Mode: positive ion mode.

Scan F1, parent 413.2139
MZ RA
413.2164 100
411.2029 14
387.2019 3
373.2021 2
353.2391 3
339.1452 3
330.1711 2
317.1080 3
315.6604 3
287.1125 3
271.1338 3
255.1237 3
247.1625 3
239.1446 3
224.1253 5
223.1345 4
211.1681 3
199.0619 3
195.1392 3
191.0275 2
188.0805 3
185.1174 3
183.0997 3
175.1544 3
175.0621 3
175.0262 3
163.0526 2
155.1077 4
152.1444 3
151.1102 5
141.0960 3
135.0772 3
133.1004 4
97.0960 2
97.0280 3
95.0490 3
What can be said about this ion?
Ion formula probably C19H34NaO8+. Another ion of the same compound would help confirm this. Eluted at 228 s.

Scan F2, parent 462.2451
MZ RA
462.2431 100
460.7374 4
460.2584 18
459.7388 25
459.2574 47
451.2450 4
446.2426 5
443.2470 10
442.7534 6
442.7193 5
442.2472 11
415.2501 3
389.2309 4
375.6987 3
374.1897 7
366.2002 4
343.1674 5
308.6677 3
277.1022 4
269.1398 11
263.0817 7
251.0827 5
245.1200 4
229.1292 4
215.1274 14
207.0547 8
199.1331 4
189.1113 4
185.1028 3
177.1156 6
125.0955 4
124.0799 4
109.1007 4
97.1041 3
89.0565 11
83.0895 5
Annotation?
Small ions: 125.0955 C8H13O+, 109.1007 C8H13+. No formula scored well. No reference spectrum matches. Eluted at 229 s.

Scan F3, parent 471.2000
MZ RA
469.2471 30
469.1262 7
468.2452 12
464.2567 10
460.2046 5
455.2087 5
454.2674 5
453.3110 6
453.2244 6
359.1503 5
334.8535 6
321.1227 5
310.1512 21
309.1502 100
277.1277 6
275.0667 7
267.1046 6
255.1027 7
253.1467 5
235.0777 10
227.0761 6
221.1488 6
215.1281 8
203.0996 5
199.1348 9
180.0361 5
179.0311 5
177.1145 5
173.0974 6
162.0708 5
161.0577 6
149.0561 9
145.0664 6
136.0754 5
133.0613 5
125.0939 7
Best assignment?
The ion is C26H31O8+. A better scan would help confirm this. Eluted at 229 s.

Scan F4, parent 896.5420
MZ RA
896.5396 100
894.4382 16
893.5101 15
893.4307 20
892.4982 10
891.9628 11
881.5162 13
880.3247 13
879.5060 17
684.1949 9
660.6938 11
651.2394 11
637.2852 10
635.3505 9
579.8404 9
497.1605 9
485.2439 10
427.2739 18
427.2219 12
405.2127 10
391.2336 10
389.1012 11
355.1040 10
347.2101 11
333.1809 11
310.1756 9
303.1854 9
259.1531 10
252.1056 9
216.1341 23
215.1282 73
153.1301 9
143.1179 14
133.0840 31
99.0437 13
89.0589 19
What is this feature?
Small ions: 143.1179 C7H15N2O+, 99.0437 C5H7O2+. No formula scored well. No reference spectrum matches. Eluted at 230 s.

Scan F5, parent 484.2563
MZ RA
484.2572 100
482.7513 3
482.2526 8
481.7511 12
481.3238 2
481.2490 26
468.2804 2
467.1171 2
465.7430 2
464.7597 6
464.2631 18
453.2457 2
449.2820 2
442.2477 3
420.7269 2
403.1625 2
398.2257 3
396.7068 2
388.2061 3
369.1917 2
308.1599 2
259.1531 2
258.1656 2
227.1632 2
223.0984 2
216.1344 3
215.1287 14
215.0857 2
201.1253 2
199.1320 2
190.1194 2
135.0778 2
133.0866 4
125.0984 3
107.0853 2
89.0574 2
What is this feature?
Small ions: 107.0853 C8H11+. No formula scored well. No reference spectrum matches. Eluted at 230 s.

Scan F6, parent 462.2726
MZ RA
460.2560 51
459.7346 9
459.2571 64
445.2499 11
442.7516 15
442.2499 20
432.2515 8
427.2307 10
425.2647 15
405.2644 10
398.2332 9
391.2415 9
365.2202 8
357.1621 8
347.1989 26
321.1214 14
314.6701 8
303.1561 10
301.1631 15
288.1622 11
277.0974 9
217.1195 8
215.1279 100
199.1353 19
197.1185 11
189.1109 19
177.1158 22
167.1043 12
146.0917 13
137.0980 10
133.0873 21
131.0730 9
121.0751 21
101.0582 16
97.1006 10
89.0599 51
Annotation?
Small ions: 97.1006 C7H13+, 89.0599 C4H9O2+. Possible markers: 89.0599 (polyethylene glycol unit). No formula scored well. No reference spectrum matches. Eluted at 231 s.

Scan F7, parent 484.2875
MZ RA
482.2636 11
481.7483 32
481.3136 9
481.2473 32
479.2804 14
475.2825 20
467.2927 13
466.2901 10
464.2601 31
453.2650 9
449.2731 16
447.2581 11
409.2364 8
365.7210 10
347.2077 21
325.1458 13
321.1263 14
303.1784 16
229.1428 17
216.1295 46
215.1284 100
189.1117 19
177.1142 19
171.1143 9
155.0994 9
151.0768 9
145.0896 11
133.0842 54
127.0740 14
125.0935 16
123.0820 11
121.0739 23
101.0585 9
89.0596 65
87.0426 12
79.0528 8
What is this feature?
Small ions: 89.0596 C4H9O2+. Possible markers: 89.0596 (polyethylene glycol unit). No formula scored well. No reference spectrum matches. Eluted at 232 s.

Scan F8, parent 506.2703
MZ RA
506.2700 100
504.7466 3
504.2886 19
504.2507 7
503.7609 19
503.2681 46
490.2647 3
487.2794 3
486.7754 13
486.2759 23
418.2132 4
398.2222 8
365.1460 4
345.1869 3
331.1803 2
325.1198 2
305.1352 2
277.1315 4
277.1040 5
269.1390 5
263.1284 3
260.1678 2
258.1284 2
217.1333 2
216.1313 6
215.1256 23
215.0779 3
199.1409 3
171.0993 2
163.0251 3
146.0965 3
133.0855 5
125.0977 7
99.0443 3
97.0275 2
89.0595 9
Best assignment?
Small ions: 146.0965 C10H12N+, 133.0855 C6H13O3+, 99.0443 C5H7O2+, 89.0595 C4H9O2+. Possible markers: 89.0595 (polyethylene glycol unit). No formula scored well. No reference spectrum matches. Eluted at 232 s.

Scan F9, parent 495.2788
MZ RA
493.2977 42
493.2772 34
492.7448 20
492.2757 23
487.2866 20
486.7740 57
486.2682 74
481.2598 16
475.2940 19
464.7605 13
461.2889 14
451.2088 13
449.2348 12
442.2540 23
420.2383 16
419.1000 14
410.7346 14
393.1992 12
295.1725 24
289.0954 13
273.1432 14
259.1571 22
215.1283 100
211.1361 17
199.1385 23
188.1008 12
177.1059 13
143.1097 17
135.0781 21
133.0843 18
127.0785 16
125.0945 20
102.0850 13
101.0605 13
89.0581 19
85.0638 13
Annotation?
Ion formula probably C23H43O11+. A better scan would help confirm this. Some main peaks are unassigned, so the spectrum may be mixed. Eluted at 232 s.

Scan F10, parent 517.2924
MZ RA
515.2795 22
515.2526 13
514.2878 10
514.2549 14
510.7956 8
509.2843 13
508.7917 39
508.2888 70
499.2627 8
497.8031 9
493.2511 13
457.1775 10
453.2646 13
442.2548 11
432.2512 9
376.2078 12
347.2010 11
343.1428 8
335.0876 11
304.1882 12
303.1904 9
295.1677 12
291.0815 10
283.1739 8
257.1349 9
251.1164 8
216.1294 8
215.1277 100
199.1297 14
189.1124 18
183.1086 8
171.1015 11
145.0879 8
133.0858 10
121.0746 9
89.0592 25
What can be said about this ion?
Small ions: 171.1015 C9H15O3+, 133.0858 C6H13O3+, 89.0592 C4H9O2+. Possible markers: 89.0592 (polyethylene glycol unit). No formula scored well. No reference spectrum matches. Eluted at 234 s.

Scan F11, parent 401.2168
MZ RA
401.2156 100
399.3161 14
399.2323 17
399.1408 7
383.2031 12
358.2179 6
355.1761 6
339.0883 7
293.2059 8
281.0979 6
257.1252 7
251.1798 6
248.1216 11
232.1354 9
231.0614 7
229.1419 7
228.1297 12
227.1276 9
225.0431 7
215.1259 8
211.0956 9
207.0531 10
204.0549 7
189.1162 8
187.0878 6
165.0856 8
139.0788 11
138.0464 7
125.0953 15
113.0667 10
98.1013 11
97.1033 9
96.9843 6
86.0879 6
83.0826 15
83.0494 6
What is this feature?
Ion formula probably C20H33O8+. A better scan would help confirm this. Eluted at 235 s.

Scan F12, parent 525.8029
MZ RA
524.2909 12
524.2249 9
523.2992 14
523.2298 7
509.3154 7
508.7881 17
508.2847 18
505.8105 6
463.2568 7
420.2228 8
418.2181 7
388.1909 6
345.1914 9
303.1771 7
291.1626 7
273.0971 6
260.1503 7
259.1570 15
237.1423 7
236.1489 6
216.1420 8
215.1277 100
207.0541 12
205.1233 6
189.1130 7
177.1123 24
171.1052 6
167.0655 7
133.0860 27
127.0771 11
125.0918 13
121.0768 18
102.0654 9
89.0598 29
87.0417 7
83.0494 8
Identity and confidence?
Small ions: 133.0860 C6H13O3+, 89.0598 C4H9O2+, 83.0494 C5H7O+. Possible markers: 133.0860 (polyethylene glycol unit), 89.0598 (polyethylene glycol unit). No formula scored well. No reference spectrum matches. Eluted at 235 s.

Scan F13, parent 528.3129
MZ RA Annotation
526.3167 24
526.2548 16
525.7945 16
525.2725 32
519.8351 9
519.8062 9
519.3168 8
518.3308 8
508.8226 16
508.2904 12
464.2564 11
435.2599 8
409.2458 9
347.2045 10
330.1668 9
303.1790 47
265.1540 8 C14H21N2O3+
247.1336 7 C15H19O3+
236.1535 9
229.1468 13 C15H19NO+•
221.1409 8
216.1323 15
215.1273 100 C11H19O4+
195.1285 11
189.1136 15
177.1114 29 C8H17O4+
141.0909 8 C8H13O2+
133.0852 40 C6H13O3+
131.0685 8
125.0940 7
121.0726 21
103.0393 8 C4H7O3+
97.1027 8
89.0599 56 C4H9O2+
87.0416 9
83.0871 7
Identity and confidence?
Ion formula probably C22H46N3O11+. Eluted at 236 s.
Possible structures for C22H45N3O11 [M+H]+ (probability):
[N-]=[N+]=NCCOCCOCCOCCOCCOCCOCCOCCOCCOCCOCCO, p=0.43
something else, p=0.57

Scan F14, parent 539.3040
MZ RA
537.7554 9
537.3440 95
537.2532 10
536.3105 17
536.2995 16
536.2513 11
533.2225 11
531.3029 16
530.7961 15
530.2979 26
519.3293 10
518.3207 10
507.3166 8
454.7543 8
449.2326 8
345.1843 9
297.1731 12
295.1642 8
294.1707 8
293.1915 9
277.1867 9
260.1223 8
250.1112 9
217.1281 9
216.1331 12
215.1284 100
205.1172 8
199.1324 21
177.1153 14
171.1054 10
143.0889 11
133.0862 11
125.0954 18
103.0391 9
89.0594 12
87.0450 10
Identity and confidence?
Small ions: 133.0862 C6H13O3+, 103.0391 C4H7O3+, 89.0594 C4H9O2+. No formula scored well. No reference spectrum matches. Eluted at 237 s.

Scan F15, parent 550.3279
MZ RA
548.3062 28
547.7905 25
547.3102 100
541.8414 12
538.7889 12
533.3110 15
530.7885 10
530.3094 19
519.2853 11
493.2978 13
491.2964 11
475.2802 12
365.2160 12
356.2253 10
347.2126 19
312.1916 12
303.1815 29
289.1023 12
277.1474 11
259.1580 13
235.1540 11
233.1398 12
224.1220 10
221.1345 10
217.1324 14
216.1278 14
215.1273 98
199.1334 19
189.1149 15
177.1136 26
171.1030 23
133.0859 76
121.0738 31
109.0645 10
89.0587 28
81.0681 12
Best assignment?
Mass differences fit CH5N to 519.2853. Small ions: 133.0859 C6H13O3+, 109.0645 C7H9O+. Possible markers: 133.0859 (polyethylene glycol unit). No formula scored well. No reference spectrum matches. Eluted at 237 s.

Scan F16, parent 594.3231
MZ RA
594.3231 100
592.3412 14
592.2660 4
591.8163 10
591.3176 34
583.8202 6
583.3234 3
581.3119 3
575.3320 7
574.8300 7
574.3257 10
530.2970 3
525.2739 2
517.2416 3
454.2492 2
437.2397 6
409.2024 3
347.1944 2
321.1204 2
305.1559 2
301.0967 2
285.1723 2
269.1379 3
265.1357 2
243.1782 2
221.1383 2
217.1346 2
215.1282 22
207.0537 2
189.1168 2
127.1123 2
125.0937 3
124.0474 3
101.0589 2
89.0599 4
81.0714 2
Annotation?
Ion formula probably C24H49N3NaO12+. Another ion of the same compound would help confirm this. Eluted at 238 s.
